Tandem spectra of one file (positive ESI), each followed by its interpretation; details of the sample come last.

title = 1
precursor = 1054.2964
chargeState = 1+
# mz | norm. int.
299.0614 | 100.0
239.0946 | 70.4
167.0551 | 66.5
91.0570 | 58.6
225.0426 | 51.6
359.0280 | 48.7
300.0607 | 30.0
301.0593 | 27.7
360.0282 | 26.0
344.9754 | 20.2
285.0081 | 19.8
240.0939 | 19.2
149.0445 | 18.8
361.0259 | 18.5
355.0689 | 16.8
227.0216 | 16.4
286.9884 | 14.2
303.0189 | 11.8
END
Reads as siloxane background ion. tR 24.1 min.

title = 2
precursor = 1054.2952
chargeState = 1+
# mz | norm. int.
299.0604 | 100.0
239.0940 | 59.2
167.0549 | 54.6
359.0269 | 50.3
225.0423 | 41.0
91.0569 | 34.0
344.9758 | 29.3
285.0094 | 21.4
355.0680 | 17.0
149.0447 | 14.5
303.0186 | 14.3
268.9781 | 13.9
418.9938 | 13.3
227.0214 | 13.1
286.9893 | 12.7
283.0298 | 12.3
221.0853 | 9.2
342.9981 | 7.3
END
Reads as siloxane background ion. tR 23.6 min.

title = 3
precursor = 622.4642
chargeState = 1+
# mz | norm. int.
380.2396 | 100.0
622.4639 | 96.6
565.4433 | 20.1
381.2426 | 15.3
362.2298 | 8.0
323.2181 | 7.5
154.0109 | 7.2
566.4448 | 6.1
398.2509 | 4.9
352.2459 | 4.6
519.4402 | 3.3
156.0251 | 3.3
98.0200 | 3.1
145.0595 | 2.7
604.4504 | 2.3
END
Tentative composition C34H65NNaO7+. tR 23.5 min.
Annotated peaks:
  154.0109 = C4H5NNaO4+
  323.2181 = C17H32NaO4+
  362.2298 = C19H33NNaO4+
  380.2396 = C19H35NNaO5+
  398.2509 = C19H37NNaO6+
  622.4639 = C34H65NNaO7+ precursor

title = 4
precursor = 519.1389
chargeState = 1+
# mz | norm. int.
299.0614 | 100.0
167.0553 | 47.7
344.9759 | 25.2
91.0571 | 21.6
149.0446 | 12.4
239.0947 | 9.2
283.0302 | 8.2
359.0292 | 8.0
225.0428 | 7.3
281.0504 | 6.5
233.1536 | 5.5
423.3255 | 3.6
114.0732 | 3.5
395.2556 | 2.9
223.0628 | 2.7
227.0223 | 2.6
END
Reads as siloxane background ion. tR 24.0 min.

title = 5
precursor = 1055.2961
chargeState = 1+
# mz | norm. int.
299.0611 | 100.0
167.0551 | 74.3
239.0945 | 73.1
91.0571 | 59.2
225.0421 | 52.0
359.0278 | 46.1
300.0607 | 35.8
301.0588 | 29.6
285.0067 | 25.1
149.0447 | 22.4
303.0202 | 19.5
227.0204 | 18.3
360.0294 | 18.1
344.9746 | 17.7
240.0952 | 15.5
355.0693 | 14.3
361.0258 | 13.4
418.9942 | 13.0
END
Reads as siloxane background ion. tR 23.6 min.

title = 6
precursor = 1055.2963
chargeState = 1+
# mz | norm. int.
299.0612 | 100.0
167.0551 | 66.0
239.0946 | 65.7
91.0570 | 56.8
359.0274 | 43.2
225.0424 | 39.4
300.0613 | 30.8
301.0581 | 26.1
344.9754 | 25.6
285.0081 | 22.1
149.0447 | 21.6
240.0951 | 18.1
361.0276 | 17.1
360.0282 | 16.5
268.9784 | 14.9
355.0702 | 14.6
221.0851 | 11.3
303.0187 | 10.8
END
Reads as siloxane background ion. tR 24.3 min.

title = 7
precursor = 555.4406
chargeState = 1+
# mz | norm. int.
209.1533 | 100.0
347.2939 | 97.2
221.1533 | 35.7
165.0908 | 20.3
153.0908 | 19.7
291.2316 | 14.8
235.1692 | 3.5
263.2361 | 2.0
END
Ranked ion formulas (unconfirmed): C36H59O4+ (score 0.90, explains 100%). If C36H59O4+: fragments: 347.2939 C23H39O2+, 291.2316 C19H31O2+, 221.1533 C14H21O2+, 209.1533 C13H21O2+, 165.0908 C10H13O2+, 153.0908 C9H13O2+. tR 24.6 min.

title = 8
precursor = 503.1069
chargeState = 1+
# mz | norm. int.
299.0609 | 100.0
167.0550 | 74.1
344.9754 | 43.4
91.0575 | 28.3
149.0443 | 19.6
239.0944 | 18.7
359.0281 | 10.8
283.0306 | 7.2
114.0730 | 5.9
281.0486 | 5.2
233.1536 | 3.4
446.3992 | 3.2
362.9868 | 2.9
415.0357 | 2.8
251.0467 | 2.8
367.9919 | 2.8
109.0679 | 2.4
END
Reads as siloxane background ion. tR 24.0 min.

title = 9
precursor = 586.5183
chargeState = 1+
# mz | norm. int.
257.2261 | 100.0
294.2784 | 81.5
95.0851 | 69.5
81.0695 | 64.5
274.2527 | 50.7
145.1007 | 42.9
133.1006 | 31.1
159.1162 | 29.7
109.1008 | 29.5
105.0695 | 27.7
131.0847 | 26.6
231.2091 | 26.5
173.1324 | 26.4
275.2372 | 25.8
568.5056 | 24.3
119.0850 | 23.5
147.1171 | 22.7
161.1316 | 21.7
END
Likely the lipid Cer 38:5;O2 (C38H67NO3, [M+H]+). tR 24.0 min.
Annotated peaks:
  81.0695 = C6H9+
  95.0851 = C7H11+
  105.0695 = C8H9+
  109.1008 = C8H13+
  119.0850 = C9H11+
  131.0847 = C10H11+
  133.1006 = C10H13+
  145.1007 = C11H13+
  147.1171 = C11H15+
  159.1162 = C12H15+
  161.1316 = C12H17+
  173.1324 = C13H17+
  257.2261 = C19H29+
  274.2527 = C19H32N+
  275.2372 = C19H31O+
  294.2784 = C19H36NO+
  568.5056 = C38H66NO2+ (H2O lost)

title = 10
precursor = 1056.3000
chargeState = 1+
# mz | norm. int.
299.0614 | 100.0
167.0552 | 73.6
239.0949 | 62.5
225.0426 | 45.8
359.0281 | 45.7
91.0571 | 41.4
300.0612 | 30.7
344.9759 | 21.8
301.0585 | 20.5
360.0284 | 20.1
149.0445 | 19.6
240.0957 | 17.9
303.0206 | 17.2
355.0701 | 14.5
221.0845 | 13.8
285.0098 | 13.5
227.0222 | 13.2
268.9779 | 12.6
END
Reads as siloxane background ion. tR 24.1 min.

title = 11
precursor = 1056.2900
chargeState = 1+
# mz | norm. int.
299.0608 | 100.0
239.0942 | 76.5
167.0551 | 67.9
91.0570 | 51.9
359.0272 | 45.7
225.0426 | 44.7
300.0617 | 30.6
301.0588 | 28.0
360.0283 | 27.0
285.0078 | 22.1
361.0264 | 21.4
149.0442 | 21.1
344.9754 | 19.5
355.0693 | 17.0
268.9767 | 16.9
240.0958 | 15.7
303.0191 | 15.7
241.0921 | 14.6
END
Reads as siloxane background ion. tR 23.2 min.

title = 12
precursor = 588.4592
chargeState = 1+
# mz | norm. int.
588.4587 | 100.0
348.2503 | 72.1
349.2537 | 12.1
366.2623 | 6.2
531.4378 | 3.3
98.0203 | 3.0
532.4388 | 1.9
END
[M+Na]+ of C34H63NO5; a weak lead is CCCCCC=CCCCCCCCC(=O)OC(CCCCCCCC)CCCCCCCC(=O)NCC(=O)O or something close to it. Class: Carboxylic acids and derivatives. tR 23.7 min.
Annotated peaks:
  98.0203 = C2H5NNaO2+
  348.2503 = C19H35NNaO3+
  588.4587 = C34H63NNaO5+ precursor
Chance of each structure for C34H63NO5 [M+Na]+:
  CC(C)CCCCCCCC=CCCC(=O)OC(CCCCCCCCCCCC(C)C)CC(=O)NCC(=O)O: 0.19
  CCCCCC=CCCCCCCCC(=O)OC(CCCCCCCC)CCCCCCCC(=O)NCC(=O)O: 0.18
  CCCCCC=CCCCCCCCC(=O)OC(CCCCCCCCC)CCCCCCC(=O)NCC(=O)O (in silico): 0.03
  other: 0.60

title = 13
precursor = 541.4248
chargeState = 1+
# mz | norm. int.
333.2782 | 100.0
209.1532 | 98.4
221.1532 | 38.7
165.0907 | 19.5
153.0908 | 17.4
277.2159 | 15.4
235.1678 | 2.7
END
Tentative composition C35H57O4+. tR 24.1 min.
Annotated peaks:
  153.0908 = C9H13O2+
  165.0907 = C10H13O2+
  209.1532 = C13H21O2+
  221.1532 = C14H21O2+
  277.2159 = C18H29O2+
  333.2782 = C22H37O2+

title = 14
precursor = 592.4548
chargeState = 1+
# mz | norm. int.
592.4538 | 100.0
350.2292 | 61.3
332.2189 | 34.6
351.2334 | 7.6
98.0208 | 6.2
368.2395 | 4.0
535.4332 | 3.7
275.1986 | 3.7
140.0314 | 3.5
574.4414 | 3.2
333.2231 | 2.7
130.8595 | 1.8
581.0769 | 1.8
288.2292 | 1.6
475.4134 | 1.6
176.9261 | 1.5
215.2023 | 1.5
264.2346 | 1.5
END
Ranked ion formulas (unconfirmed): C33H63NNaO6+ (score 0.11, explains 69%). tR 23.3 min.

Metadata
Species: Ostreopsis
Instrument: LTQ Orbitrap Elite
Sample: method: high m/z range; material: culture supernatant; extract: PPL solid phase extraction at pH 8
Study: Non-targted LC-MS/MS of Ostreopsis exometabolome from culture PPL extracts and PLTX standard
